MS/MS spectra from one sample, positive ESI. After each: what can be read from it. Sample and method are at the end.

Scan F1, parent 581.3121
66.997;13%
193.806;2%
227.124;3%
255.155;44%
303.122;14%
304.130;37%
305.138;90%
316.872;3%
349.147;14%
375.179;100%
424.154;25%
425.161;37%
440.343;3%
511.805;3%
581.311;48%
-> Formula: undetermined. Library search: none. Elutes at 1071 s.

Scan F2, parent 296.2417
57.034;3%
59.050;100% C3H7O+
60.915;2%
67.887;4%
67.890;4%
87.044;3%
89.060;3%
117.091;42% C6H13O2+
175.132;3%
251.183;10%
-> Ion C14H34NO5+, likely [M+NH4]+ of C14H30O5; structure open. Elutes at 1102 s.
Chance of each structure for C14H30O5 [M+NH4]+: CCOCC(C)OCC(C)OCC(C)OCC(C)O: 0.27; 2-[2-[2-(2-ethoxypropoxy)propoxy]propoxy]propan-1-ol, CCOC(C)COC(C)COC(C)COC(C)CO: 0.08; CCOCCCOCCCOCCCOCCCO (in silico): 0.03; something else: 0.62

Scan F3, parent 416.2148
70.065;20% C4H8N+
71.069;5%
115.086;100% C5H11N2O+
116.071;9% C5H10NO2+
116.090;27%
117.074;2%
133.097;5% C5H13N2O2+
141.065;3%
362.323;5%
380.333;7%
381.317;3%
398.343;3%
399.328;4%
-> Ion formula probably C22H30N3O5+. Elutes at 1120 s.

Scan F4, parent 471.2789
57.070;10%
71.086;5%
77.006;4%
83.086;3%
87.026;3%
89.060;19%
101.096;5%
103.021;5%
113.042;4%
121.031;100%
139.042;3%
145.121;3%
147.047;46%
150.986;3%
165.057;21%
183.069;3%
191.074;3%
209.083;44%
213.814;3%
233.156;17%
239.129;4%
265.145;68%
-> By mass alone: 101.096 C6H13O+, 89.060 C4H9O2+, 71.086 C5H11+, 57.070 C4H9+. Commonly read as 89.060 (polyethylene glycol unit), though other structures fit. Formula: undetermined. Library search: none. Elutes at 1084 s.

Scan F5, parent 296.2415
57.034;5% C3H5O+
59.050;100% C3H7O+
68.881;3%
89.060;3%
117.091;41% C6H13O2+
135.102;4%
160.825;3%
175.132;4%
228.977;3%
251.183;21%
-> Ion C14H34NO5+, likely [M+NH4]+ of C14H30O5; structure open. Elutes at 1080 s.
Chance of each structure for C14H30O5 [M+NH4]+: CCOCC(C)OCC(C)OCC(C)OCC(C)O: 0.27; 2-[2-[2-(2-ethoxypropoxy)propoxy]propoxy]propan-1-ol, CCOC(C)COC(C)COC(C)COC(C)CO: 0.08; CCOCCCOCCCOCCCOCCCO (in silico): 0.03; something else: 0.62

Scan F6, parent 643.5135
69.070;3%
81.070;5% C6H9+
95.085;5% C7H11+
98.021;3%
210.110;3%
262.251;42% C18H32N+
280.262;18% C18H34NO+
428.874;3%
500.408;4%
500.480;100% C34H62NO+
518.496;22%
-> [M+H]+ of C36H71N2O5P; a weak lead is CCCCCCCCCC=CCCC=CC(O)C(COP(=O)(O)CCN)NC(=O)CCCCCCCCCCCCCCC or something close to it. Class: Sphingolipids. Elutes at 1119 s.
Chance of each structure for C36H71N2O5P [M+H]+: CCCCCCCCCC=CCCC=CC(O)C(COP(=O)(O)CCN)NC(=O)CCCCCCCCCCCCCCC: 0.31; something else: 0.69

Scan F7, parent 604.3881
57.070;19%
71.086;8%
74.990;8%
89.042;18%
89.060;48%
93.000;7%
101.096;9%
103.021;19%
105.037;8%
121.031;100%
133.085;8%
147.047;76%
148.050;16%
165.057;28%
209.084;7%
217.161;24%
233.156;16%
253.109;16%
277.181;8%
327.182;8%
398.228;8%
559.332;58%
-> Losses from the precursor: C2H7N to 559.332. By mass alone: 101.096 C6H13O+, 89.060 C4H9O2+, 71.086 C5H11+, 57.070 C4H9+. Commonly read as 89.060 (polyethylene glycol unit), though other structures fit. Formula: undetermined. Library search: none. Elutes at 1073 s.

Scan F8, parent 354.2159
57.070;2%
59.050;22% C3H7O+
87.044;11% C4H7O2+
101.096;4%
103.075;100% C5H11O2+
107.070;3%
117.091;3%
119.070;5%
147.055;5% C8H7N2O+
163.132;3%
255.098;8%
336.205;3%
337.190;3%
354.216;21% precursor
-> Ion C21H28N3O2+, likely [M+H]+ of C21H27N3O2; structure open. Elutes at 1104 s.

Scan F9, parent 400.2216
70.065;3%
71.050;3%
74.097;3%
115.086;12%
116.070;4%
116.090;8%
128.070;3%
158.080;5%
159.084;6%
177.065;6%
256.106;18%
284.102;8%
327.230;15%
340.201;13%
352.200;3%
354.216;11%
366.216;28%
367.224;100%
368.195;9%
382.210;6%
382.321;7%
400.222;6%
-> Ion formula probably C22H30N3O4+. Elutes at 1116 s.

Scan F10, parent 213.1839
55.055;10% C4H7+
57.034;24% C3H5O+
57.070;45% C4H9+
67.055;13% C5H7+
67.887;12%
69.070;24% C5H9+
71.050;30% C4H7O+
81.070;48% C6H9+
83.086;28% C6H11+
85.065;60% C5H9O+
88.076;11%
95.085;70% C7H11+
97.101;11% C7H13+
107.086;23% C8H11+
109.101;23% C8H13+
113.096;13% C7H13O+
121.101;24%
123.117;23% C9H15+ loss of C4H10O2
135.116;28% C10H15+ loss of C3H10O2
177.163;34% C13H21+ loss of 2 H2O
195.174;26% C13H23O+ loss of H2O
213.184;100% precursor
-> Ion C13H25O2+, likely [M+H]+ of C13H24O2; structure open. Elutes at 1092 s.

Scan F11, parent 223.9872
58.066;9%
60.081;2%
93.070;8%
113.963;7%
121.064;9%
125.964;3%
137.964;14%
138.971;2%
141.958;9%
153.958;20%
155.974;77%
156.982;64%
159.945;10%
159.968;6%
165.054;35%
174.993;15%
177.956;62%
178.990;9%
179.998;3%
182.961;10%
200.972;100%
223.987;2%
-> Likely inorganic or metal-containing ion. Elutes at 1080 s.

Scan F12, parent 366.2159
323.199;3%
338.221;100% C21H28N3O+ loss of CO
348.206;18% C22H26N3O+ loss of H2O
366.216;65% precursor
-> Ion C22H28N3O2+, likely [M+H]+ of C22H27N3O2; structure open. Elutes at 1087 s.

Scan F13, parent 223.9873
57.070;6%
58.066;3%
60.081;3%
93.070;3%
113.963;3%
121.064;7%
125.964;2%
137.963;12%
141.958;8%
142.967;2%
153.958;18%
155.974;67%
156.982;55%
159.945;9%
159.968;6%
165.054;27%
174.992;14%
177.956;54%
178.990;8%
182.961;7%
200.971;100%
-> Likely inorganic or metal-containing ion. Elutes at 1112 s.

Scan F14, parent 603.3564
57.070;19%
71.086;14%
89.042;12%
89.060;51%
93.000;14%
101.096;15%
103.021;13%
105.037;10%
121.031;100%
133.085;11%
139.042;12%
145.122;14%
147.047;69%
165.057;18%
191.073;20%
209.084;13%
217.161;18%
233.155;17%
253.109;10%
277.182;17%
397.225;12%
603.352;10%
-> By mass alone: 145.122 C8H17O2+, 133.085 C6H13O3+, 101.096 C6H13O+, 89.060 C4H9O2+, 71.086 C5H11+, 57.070 C4H9+. Commonly read as 89.060 (polyethylene glycol unit), though other structures fit. Formula: undetermined. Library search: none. Elutes at 1072 s.

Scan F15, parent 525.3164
84.049;6%
95.085;8% C7H11+
109.101;7% C8H13+
243.259;6%
353.304;100% C22H41O3+
448.161;7%
-> Tentatively the lipid LPG 19:1 (C25H49O9P, [M+H]+). Elutes at 1081 s.

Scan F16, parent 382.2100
57.070;2% C4H9+
67.029;5% C3H3N2+
150.054;1%
175.086;1%
177.066;1%
201.065;29% C11H9N2O2+
203.044;27% C10H7N2O3+
215.081;5% C12H11N2O2+
221.055;9%
228.112;1%
256.107;2% C14H14N3O2+
313.189;9%
339.192;10% C20H25N3O2+•
340.200;7% C20H26N3O2+ loss of C2H2O
341.186;2% C20H25N2O3+ loss of C2H3N
350.182;1%
350.221;2%
354.215;41%
364.199;9%
365.186;4% C22H25N2O3+ loss of NH3
367.186;2%
382.210;100% precursor
-> Ion formula probably C22H28N3O3+. Elutes at 1119 s.

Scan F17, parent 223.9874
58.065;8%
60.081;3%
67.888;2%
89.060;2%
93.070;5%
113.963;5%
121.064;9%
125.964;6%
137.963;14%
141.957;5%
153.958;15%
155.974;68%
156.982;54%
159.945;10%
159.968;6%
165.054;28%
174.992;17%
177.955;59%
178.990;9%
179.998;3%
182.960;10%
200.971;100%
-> Likely inorganic or metal-containing ion. Elutes at 1091 s.

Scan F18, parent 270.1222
161.070;15% C9H9N2O+
211.086;1%
225.101;1%
226.110;1%
238.074;1%
238.096;12% C14H12N3O+ loss of CH4O
242.127;1%
253.096;6% C15H13N2O2+ loss of NH3
255.099;18%
270.122;100% precursor
-> Ion C15H16N3O2+, likely [M+H]+ of C15H15N3O2; structure open. Elutes at 1118 s.

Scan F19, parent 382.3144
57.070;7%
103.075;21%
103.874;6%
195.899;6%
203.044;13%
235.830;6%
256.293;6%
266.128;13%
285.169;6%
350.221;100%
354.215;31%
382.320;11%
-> By mass alone: 103.075 C5H11O2+, 57.070 C4H9+. Formula: undetermined. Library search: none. Elutes at 1114 s.

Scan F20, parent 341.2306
52.938;2%
57.034;6% C3H5O+
57.070;25% C4H9+
59.050;3%
67.078;2%
69.070;5% C5H9+
71.086;24% C5H11+
75.026;5%
79.968;2%
81.070;12% C6H9+
83.086;6% C6H11+
85.101;15% C6H13+
93.037;11%
95.086;17% C7H11+
97.101;10% C7H13+
109.101;6% C8H13+
111.117;4% C8H15+
121.065;19% C8H9O+
149.095;100% C10H13O+
173.802;2%
181.122;3%
247.241;3%
-> Ion formula probably C19H33O5+. This spectrum alone may not be enough to confirm it. Elutes at 1091 s.

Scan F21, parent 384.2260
58.066;5% C3H8N+
59.050;6% C3H7O+
80.050;11% C5H6N+
103.075;61% C5H11O2+
161.070;5% C9H9N2O+
177.065;77% C9H9N2O2+
189.065;29% C10H9N2O2+
257.114;12%
264.194;5%
266.128;15% C16H16N3O+
281.114;5%
285.109;13% C15H15N3O3+•
324.207;6% C20H26N3O+ loss of C2H4O2
326.185;5% C19H24N3O2+ loss of C3H6O
338.219;5%
341.209;10% C20H27N3O2+•
351.229;100%
352.199;5%
356.230;12%
366.216;84% C22H28N3O2+ loss of H2O
367.197;18%
384.226;48% precursor
-> Ion formula probably C22H30N3O3+. Elutes at 1115 s.

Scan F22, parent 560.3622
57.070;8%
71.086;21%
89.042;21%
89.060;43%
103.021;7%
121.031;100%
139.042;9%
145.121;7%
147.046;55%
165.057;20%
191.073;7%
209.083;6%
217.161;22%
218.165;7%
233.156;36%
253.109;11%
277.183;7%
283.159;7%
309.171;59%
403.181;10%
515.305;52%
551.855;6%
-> Losses from the precursor: C2H7N to 515.305. By mass alone: 89.060 C4H9O2+, 71.086 C5H11+. Commonly read as 89.060 (polyethylene glycol unit), though other structures fit. Formula: undetermined. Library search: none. Elutes at 1079 s.

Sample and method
Species: Pseudovibrio ascidiaceicola
Mass spectrometer: Q Exactive Plus
Study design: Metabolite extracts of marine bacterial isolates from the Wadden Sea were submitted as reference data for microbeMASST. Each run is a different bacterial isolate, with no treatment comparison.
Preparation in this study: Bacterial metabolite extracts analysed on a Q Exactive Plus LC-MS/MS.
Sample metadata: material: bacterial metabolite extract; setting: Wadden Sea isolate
Study: microbeMASST submission MPI Bremen
